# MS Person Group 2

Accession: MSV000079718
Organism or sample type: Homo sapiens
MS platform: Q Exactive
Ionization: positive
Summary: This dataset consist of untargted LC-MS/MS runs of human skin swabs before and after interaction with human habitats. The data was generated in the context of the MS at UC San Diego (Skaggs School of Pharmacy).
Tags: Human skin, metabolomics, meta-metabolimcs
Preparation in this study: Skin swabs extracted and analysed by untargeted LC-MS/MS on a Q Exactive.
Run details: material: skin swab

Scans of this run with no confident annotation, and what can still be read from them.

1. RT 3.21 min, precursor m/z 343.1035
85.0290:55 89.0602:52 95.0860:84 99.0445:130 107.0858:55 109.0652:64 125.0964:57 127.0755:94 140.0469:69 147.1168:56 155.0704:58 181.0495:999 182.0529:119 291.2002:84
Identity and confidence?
Ion formula probably C15H19O9+. This scan alone may not settle the call.

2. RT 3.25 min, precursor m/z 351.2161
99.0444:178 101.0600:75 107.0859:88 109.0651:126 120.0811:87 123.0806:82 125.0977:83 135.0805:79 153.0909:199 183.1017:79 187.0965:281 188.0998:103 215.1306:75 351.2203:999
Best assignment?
By mass alone: 109.0651 C7H9O+, 107.0859 C8H11+, 99.0444 C5H7O2+.

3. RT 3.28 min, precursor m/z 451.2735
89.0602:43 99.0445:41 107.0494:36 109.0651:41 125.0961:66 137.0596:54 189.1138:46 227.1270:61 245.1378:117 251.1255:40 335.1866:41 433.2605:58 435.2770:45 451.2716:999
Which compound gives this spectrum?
By mass alone: 125.0961 C8H13O+, 109.0651 C7H9O+, 89.0602 C4H9O2+. Often a marker: 89.0602 (polyethylene glycol unit); isomers are possible.

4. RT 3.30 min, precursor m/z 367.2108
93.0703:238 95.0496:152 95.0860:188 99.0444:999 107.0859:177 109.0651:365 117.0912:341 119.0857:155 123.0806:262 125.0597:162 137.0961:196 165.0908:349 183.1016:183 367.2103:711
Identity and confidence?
The ion is C20H31O6+. This scan alone may not settle the call.

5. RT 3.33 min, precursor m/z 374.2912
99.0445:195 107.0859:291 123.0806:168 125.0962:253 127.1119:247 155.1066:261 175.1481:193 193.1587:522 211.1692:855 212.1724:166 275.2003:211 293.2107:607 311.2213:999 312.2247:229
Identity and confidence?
By mass alone: 127.1119 C8H15O+, 125.0962 C8H13O+, 107.0859 C8H11+. Tentative formulas, best first: C20H40NO5+ (84% of fragment height).

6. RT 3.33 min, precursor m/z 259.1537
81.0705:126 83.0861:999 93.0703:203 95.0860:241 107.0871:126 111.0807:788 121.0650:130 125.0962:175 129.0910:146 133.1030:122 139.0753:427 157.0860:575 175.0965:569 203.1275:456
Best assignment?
By mass alone: 157.0860 C8H13O3+, 111.0807 C7H11O+, 83.0861 C6H11+.

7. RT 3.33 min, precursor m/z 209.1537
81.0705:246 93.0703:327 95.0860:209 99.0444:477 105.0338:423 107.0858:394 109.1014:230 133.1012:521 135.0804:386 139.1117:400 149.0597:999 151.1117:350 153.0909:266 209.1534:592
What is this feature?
Precursor loses C4H8 to 153.0909. C13H21O2+; most likely C13H20O2 as [M+H]+. No structure assigned.
Possible structures for C13H20O2 [M+H]+ (probability): CC(=O)C=CC12OC1(C)CCCC2(C)C: 0.07; CC1=CC(=O)CC(C)(C)C1C=CC(C)O: 0.06; other: 0.87

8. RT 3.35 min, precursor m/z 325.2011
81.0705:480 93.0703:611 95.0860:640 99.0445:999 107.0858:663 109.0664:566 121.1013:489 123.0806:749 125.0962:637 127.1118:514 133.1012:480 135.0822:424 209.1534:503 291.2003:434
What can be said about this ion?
Main product ions: 123.0806 C8H11O+, 107.0858 C8H11+, 99.0445 C5H7O2+. C18H29O5+; most likely C18H28O5 as [M+H]+. No structure assigned.
Possible structures for C18H28O5 [M+H]+ (probability): Hymeglusin, CC(=CC(=O)O)C=C(C)CC(C)CCCCC1OC(=O)C1CO: 0.09; CC12CC3OCCCC3OC1CC1OC3CCCOC3CC1O2: 0.05; other: 0.86
